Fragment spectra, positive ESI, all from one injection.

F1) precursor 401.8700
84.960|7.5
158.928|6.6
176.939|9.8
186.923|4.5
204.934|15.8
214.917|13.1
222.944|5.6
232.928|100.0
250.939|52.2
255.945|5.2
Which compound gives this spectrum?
Likely inorganic or metal-containing ion. (p = 0.80). RT 13.2 min.

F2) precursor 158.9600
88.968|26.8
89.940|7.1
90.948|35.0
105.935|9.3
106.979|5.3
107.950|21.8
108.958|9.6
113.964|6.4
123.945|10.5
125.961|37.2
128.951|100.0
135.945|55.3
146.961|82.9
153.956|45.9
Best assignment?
Likely inorganic or metal-containing ion. (p = 0.80). RT 13.4 min.

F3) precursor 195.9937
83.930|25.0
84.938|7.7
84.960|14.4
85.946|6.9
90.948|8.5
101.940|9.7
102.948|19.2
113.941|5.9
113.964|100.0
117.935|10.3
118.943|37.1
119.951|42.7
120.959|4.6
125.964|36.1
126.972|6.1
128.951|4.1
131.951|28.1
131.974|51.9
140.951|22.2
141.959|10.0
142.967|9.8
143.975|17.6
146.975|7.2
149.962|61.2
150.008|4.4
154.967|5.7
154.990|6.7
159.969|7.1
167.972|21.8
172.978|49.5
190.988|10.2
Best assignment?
Likely inorganic or metal-containing ion. (p = 0.80). RT 13.1 min.

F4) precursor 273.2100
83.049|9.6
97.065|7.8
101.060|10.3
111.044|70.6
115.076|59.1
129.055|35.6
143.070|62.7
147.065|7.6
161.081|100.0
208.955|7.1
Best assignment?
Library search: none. Formula: undetermined. RT 13.3 min.

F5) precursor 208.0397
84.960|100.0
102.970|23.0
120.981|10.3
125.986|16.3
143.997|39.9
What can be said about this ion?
Probably not a sample metabolite as such: calcium adduct ion, CaC7H10N3O2+. (p = 0.80). RT 13.2 min.

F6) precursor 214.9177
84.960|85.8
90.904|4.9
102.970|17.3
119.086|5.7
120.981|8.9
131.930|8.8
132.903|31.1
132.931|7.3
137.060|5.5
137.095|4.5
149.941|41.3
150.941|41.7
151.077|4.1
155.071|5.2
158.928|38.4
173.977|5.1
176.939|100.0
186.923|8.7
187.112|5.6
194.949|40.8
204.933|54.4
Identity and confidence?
Likely inorganic or metal-containing ion. (p = 0.80). RT 13.2 min.

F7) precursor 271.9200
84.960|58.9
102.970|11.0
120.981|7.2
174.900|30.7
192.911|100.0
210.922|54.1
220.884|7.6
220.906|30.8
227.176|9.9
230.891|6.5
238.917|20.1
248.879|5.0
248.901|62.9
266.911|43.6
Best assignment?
Likely inorganic or metal-containing ion. (p = 0.80). RT 13.3 min.

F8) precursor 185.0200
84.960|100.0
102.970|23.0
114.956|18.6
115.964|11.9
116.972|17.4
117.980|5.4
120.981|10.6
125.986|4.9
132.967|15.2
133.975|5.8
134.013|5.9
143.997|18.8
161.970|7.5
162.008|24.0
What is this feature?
Likely inorganic or metal-containing ion. (p = 0.80). RT 13.3 min.

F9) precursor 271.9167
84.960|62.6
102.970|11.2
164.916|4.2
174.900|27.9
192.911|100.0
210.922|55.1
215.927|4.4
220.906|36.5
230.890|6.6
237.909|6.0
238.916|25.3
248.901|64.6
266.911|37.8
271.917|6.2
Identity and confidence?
Likely inorganic or metal-containing ion. (p = 0.80). RT 13.1 min.

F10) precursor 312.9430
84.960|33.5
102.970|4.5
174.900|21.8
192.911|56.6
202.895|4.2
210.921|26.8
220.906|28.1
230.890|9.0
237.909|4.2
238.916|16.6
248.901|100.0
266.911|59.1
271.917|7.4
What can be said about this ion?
Likely inorganic or metal-containing ion. (p = 0.80). RT 13.1 min.

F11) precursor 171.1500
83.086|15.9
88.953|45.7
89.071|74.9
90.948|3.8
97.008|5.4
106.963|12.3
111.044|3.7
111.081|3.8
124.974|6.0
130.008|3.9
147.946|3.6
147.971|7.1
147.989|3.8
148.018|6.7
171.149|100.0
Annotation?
C9H19N2O+; most likely C9H18N2O as [M+H]+. No structure assigned. (p = 0.83). RT 13.3 min.
Peak formulas, by exact mass: m/z 171.149 precursor; m/z 111.081 C7H11O+ (loss of C2H8N2); m/z 89.071 C3H9N2O+ (loss of C6H10); m/z 83.086 C6H11+ (loss of C3H8N2O)

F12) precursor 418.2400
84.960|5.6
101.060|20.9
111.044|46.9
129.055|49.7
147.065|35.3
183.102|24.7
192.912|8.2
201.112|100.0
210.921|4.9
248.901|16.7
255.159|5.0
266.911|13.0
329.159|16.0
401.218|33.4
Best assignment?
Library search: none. Formula: undetermined. Low-mass fragments fit 129.055 C6H9O3+, 111.044 C6H7O2+, 101.060 C5H9O2+. RT 13.2 min.

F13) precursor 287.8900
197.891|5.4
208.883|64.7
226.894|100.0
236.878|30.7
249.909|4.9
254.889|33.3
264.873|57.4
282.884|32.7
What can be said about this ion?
Likely inorganic or metal-containing ion. (p = 0.80). RT 13.1 min.

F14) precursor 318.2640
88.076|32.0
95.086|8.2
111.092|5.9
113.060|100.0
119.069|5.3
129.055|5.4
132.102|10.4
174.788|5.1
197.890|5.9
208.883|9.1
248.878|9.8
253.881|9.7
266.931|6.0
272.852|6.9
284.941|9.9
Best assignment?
Best ion formula, uncertain: C17H36NO4+. (p = 0.69). RT 13.4 min.
Peak formulas, by exact mass: m/z 129.055 C6H9O3+ (loss of C11H27NO); m/z 113.060 C6H9O2+; m/z 95.086 C7H11+

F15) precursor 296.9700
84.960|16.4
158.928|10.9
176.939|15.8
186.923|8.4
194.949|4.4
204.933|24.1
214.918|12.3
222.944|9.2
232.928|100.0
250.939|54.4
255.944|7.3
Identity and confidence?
Likely inorganic or metal-containing ion. (p = 0.80). RT 13.2 min.

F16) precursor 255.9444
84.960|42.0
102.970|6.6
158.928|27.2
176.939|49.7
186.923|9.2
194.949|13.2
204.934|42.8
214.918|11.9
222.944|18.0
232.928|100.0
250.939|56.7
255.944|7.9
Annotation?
Likely inorganic or metal-containing ion. (p = 0.80). RT 13.2 min.

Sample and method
Source given for the study: environmental samples
MS platform: Q Exactive
Setting: coral reef, Moorea
Material: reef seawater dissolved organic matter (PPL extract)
Extract: solid-phase extraction (PPL)
Project: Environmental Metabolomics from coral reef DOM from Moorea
